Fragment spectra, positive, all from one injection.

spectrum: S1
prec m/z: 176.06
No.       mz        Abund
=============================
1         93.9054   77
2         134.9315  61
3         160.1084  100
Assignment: Reads as inorganic or metal-containing ion. This scan alone may not settle the call. Confidence 0.78. RT = 17.8 min

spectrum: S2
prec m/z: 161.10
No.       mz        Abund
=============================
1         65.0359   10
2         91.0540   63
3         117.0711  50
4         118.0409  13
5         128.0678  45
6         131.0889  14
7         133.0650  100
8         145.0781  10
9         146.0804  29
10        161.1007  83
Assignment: No formula scored well. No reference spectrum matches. RT = 17.8 min

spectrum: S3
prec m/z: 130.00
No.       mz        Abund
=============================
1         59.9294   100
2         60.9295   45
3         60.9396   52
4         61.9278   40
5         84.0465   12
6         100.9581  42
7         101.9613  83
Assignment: Reads as inorganic or metal-containing ion. Confidence 0.80. RT = 17.8 min

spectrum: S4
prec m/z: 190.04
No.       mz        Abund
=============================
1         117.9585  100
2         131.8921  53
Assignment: Reads as inorganic or metal-containing ion. This scan alone may not settle the call. Confidence 0.78. RT = 17.9 min

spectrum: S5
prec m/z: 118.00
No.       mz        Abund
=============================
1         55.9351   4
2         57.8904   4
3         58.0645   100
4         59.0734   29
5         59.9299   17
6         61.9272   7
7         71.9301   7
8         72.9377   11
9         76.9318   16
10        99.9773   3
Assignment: Reads as inorganic or metal-containing ion. This scan alone may not settle the call. Confidence 0.78. RT = 17.9 min

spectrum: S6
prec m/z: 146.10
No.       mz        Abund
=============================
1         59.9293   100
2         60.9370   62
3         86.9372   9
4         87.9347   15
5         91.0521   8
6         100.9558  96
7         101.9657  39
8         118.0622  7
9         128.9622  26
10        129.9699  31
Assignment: Reads as inorganic or metal-containing ion. Confidence 0.80. RT = 17.9 min

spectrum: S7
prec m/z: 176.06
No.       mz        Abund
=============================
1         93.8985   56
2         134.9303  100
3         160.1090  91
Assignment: Reads as inorganic or metal-containing ion. This scan alone may not settle the call. Confidence 0.78. RT = 18.0 min

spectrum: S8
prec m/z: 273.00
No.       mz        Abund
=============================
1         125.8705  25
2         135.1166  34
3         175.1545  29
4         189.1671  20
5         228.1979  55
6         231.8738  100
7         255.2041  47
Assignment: Reads as inorganic or metal-containing ion. This scan alone may not settle the call. Confidence 0.78. RT = 18.0 min

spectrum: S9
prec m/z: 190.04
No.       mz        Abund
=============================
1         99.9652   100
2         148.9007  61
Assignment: Reads as inorganic or metal-containing ion. This scan alone may not settle the call. Confidence 0.78. RT = 18.0 min

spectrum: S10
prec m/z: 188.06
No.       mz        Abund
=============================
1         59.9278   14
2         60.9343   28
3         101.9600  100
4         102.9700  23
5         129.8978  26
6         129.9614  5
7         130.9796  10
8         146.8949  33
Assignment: Reads as inorganic or metal-containing ion. Confidence 0.80. RT = 18.1 min

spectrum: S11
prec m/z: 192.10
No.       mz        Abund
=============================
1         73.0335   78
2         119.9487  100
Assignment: Reads as inorganic or metal-containing ion. This scan alone may not settle the call. Confidence 0.78. RT = 18.2 min

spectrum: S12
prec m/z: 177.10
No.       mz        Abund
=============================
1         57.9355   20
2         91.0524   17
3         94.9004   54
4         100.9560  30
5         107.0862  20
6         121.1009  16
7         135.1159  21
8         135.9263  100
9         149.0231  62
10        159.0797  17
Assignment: Low-mass fragments fit 121.1009 C9H13+. No formula scored well. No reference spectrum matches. RT = 18.2 min

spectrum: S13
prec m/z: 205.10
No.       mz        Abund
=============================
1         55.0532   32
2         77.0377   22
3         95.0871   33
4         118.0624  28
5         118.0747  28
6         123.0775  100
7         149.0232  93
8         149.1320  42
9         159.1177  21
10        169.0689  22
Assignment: No formula scored well. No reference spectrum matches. RT = 18.2 min

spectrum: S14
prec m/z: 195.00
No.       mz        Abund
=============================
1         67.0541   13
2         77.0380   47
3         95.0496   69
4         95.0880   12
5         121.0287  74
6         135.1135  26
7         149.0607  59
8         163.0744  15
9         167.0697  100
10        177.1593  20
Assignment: No formula scored well. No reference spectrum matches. RT = 18.2 min

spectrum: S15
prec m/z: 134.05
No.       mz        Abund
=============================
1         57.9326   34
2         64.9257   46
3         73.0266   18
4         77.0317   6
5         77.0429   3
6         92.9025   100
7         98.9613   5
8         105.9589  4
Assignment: Reads as inorganic or metal-containing ion. Confidence 0.80. RT = 18.2 min

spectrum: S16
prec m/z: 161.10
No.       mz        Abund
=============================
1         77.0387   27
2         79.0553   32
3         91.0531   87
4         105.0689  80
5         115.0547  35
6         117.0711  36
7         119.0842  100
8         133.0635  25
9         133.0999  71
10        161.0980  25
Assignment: No formula scored well. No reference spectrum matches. RT = 18.2 min

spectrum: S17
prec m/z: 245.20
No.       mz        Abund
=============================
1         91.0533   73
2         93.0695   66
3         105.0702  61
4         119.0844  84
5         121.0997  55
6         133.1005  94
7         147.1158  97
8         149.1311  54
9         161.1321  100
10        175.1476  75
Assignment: Reads as inorganic or metal-containing ion. This scan alone may not settle the call. Confidence 0.78. RT = 18.3 min

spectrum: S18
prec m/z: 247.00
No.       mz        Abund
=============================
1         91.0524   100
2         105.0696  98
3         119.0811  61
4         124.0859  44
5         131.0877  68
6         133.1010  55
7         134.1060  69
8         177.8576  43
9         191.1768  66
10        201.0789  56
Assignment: Reads as inorganic or metal-containing ion. This scan alone may not settle the call. Confidence 0.78. RT = 18.3 min

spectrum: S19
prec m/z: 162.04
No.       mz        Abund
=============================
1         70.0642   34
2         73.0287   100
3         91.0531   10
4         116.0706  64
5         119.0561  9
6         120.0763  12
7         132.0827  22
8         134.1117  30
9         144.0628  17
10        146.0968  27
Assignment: Low-mass fragments fit 73.0287 C3H5O2+. No formula scored well. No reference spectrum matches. RT = 18.3 min

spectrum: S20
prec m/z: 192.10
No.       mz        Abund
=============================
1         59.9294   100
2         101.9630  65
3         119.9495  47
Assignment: Reads as inorganic or metal-containing ion. This scan alone may not settle the call. Confidence 0.78. RT = 18.3 min

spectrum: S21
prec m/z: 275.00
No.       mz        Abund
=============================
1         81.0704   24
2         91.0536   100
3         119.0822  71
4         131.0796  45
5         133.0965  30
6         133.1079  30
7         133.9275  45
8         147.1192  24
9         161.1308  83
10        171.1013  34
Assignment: Reads as inorganic or metal-containing ion. This scan alone may not settle the call. Confidence 0.78. RT = 18.3 min

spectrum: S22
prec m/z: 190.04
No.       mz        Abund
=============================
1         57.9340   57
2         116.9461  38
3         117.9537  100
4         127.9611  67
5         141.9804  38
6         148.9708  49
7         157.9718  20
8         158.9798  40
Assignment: Reads as inorganic or metal-containing ion. This scan alone may not settle the call. Confidence 0.78. RT = 18.3 min

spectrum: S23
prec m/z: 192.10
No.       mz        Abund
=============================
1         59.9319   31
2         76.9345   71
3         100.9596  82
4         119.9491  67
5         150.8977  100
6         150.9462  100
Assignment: Reads as inorganic or metal-containing ion. This scan alone may not settle the call. Confidence 0.78. RT = 18.3 min

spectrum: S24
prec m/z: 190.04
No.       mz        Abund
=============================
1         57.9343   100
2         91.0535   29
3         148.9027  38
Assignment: Reads as inorganic or metal-containing ion. This scan alone may not settle the call. Confidence 0.78. RT = 18.4 min

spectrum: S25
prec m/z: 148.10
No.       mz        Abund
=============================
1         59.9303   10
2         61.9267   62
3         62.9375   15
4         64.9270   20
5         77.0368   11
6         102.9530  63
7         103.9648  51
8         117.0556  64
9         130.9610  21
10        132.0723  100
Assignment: Reads as inorganic or metal-containing ion. This scan alone may not settle the call. Confidence 0.78. RT = 18.4 min

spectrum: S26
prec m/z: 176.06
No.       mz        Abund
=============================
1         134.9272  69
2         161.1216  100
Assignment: Reads as inorganic or metal-containing ion. This scan alone may not settle the call. Confidence 0.78. RT = 18.5 min

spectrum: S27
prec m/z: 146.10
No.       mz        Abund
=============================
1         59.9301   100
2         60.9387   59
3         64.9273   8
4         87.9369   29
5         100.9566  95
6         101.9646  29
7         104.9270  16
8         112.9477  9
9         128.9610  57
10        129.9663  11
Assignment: Reads as inorganic or metal-containing ion. Confidence 0.80. RT = 18.6 min

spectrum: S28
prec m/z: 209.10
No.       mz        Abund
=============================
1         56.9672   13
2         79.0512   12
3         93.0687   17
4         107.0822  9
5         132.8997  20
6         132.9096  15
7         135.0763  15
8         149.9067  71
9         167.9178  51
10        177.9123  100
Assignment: Reads as inorganic or metal-containing ion. Confidence 0.80. RT = 18.6 min

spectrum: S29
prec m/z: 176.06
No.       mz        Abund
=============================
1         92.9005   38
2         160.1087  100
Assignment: Reads as inorganic or metal-containing ion. This scan alone may not settle the call. Confidence 0.78. RT = 18.6 min

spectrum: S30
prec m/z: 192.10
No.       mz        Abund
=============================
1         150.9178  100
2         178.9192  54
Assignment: Reads as inorganic or metal-containing ion. This scan alone may not settle the call. Confidence 0.78. RT = 18.7 min

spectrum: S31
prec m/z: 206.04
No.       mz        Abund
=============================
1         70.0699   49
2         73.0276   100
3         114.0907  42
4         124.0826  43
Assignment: Reads as inorganic or metal-containing ion. This scan alone may not settle the call. Confidence 0.78. RT = 18.7 min

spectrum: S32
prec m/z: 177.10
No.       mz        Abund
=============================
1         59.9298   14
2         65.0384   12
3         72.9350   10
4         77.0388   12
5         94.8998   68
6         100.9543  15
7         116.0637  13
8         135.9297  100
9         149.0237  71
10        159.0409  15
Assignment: Low-mass fragments fit 65.0384 C5H5+. No formula scored well. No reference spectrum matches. RT = 18.7 min

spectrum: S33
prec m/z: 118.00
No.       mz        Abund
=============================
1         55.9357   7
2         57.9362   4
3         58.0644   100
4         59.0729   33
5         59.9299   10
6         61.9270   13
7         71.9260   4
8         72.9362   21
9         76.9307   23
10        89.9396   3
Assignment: Reads as inorganic or metal-containing ion. This scan alone may not settle the call. Confidence 0.78. RT = 18.7 min

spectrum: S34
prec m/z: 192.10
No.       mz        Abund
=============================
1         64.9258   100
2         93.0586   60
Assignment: Reads as inorganic or metal-containing ion. This scan alone may not settle the call. Confidence 0.78. RT = 18.7 min

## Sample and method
Sample origin: Mus musculus
Acquired on: ABI Sciex 5600 TripleTOF
Material: serum
Genotype: Ahr knockout (Ahr-/-)
Treatment: none (chow diet)
Sample: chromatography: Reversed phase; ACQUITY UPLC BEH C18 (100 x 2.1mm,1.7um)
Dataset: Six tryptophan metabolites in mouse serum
